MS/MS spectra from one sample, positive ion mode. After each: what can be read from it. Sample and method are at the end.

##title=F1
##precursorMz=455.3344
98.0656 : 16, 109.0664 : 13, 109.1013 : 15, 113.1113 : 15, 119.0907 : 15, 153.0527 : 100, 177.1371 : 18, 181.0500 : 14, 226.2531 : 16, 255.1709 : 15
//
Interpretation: Small ions: 109.1013 C8H13+. tR 8.5 min.

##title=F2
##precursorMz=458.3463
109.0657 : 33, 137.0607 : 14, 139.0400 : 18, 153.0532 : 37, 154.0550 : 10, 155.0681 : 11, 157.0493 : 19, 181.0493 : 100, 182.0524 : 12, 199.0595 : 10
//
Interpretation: Small ions: 109.0657 C7H9O+. tR 8.7 min.

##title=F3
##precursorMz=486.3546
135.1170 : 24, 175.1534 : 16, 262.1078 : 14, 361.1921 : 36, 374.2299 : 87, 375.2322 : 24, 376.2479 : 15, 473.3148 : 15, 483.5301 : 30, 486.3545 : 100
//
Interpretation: Small ions: 135.1170 C10H15+. tR 8.8 min.

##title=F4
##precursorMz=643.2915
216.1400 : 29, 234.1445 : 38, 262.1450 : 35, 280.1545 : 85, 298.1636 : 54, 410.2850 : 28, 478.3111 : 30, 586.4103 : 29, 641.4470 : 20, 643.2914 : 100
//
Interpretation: C33H50NaO7P2+; most likely C33H50O7P2 as [M+Na]+. No structure assigned. Another ion of the same compound would help confirm this. tR 8.9 min.

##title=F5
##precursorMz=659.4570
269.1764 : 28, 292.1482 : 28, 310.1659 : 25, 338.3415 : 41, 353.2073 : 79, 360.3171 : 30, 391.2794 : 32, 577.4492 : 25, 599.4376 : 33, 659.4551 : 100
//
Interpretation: Precursor loses C2H4O2 to 599.4376. tR 9.0 min.

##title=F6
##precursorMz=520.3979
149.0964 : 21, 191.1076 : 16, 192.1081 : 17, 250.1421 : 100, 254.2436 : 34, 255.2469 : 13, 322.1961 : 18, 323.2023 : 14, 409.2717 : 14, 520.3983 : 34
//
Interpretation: Small ions: 149.0964 C10H13O+. tR 9.2 min.

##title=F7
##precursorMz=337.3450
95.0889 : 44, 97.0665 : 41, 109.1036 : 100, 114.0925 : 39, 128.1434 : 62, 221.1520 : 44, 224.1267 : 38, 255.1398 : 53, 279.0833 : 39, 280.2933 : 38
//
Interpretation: Small ions: 128.1434 C8H18N+. tR 9.4 min.

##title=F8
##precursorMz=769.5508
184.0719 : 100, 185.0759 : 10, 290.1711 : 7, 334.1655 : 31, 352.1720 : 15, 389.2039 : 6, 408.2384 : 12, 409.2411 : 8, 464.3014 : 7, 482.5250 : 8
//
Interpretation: Best ion formula, uncertain: C42H78N2O8P+. tR 9.4 min.
Assigned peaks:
m/z 334.1655 C18H24NO5+
m/z 184.0719 C5H15NO4P+

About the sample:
Species named by the depositors: Pseudomonas aeruginosa group
Mass spectrometer: maXis
Run details: material: sputum culture in artificial CF medium; health: cystic fibrosis; setting: pH 5.5
Study: WinCF pH Experiments
Accession: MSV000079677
